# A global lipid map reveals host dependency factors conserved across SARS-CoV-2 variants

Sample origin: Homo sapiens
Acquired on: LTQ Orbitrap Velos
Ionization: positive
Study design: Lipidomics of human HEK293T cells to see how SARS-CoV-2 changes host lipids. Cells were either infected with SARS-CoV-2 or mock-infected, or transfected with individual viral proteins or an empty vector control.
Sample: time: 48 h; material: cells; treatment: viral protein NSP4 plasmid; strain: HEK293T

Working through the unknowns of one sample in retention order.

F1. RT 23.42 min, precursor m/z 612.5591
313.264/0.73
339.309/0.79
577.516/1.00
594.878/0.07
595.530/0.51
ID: Composition C37H74NO5+; not identified further.

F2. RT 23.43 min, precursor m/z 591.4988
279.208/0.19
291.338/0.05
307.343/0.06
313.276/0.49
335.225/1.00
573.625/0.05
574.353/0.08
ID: Composition C35H68NaO5+; not identified further. This ion alone may not settle the call.

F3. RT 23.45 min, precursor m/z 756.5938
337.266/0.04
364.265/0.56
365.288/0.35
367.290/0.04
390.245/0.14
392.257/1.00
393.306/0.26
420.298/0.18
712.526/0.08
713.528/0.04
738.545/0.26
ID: Best ion formula, uncertain: C43H83NO7P+.

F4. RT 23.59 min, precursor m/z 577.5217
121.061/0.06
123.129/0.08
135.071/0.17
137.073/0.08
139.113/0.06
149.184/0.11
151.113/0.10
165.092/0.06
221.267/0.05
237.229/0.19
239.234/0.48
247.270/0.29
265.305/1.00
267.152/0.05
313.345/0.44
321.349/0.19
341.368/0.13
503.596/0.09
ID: Composition C37H69O4+; not identified further. This scan alone may not settle the call. Some main peaks are unassigned, so the spectrum may be mixed.

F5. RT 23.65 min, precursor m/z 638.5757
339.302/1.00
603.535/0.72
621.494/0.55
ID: Composition C39H76NO5+; not identified further.

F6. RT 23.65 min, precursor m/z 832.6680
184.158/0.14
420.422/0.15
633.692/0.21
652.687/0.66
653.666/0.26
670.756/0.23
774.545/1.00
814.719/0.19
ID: Best ion formula, uncertain: C48H91NNaO8+. This ion alone may not settle the call.

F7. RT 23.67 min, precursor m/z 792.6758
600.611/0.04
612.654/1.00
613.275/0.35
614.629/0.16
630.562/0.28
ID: Composition C48H90NO7+; not identified further. This scan alone may not settle the call.

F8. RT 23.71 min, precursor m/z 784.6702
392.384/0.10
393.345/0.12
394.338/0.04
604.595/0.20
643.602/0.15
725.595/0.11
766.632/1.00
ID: Best ion formula, uncertain: C46H90NO8+. This scan alone may not settle the call.

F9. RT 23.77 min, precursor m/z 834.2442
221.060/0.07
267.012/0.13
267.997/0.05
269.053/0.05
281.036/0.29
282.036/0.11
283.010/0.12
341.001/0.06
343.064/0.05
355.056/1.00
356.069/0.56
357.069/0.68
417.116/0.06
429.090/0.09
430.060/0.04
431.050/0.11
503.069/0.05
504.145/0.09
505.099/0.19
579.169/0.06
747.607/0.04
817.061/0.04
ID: Likely siloxane background ion. This scan alone may not settle the call. Estimated probability 0.93.

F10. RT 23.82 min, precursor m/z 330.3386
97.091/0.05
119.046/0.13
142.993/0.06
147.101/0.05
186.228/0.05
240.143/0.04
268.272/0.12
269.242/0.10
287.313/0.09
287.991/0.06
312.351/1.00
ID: Best ion formula, uncertain: C20H44NO2+. Some main peaks are unassigned, so the spectrum may be mixed.

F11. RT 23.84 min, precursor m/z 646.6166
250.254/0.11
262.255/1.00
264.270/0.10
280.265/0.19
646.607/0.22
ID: C42H80NO3+; most likely C42H79NO3 as [M+H]+. No structure assigned. This scan alone may not settle the call. Estimated probability 0.88.
Assigned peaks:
  280.265: C18H34NO+
  264.270: C18H34N+
  262.255: C18H32N+
  250.254: C17H32N+

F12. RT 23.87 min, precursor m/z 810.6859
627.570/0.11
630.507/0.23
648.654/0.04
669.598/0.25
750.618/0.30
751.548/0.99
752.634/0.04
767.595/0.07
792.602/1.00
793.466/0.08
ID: Best ion formula, uncertain: C48H92NO8+. Some main peaks are unassigned, so the spectrum may be mixed.

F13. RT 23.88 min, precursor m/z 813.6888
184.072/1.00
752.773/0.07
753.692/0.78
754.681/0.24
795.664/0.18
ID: Best ion formula, uncertain: C47H94N2O6P+.

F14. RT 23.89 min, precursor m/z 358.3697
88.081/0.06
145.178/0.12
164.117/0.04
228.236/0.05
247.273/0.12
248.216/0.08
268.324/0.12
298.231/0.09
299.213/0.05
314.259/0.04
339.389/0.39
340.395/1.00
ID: Best ion formula, uncertain: C22H48NO2+.

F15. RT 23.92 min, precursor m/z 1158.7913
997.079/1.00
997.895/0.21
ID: Best ion formula, uncertain: C60H113NNaO18+. This ion alone may not settle the call. Some main peaks are unassigned, so the spectrum may be mixed.

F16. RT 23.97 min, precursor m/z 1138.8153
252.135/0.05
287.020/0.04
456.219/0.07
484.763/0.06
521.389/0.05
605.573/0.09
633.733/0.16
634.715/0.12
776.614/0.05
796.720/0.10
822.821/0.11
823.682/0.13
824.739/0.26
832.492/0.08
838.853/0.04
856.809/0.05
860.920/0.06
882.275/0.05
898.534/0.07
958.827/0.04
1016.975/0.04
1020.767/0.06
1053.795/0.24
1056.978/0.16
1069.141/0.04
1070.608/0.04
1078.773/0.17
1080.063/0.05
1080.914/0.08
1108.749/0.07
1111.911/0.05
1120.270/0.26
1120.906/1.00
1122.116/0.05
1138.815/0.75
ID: Best ion formula, uncertain: C60H114NO18+. The selected precursor is its M+2 isotope peak.
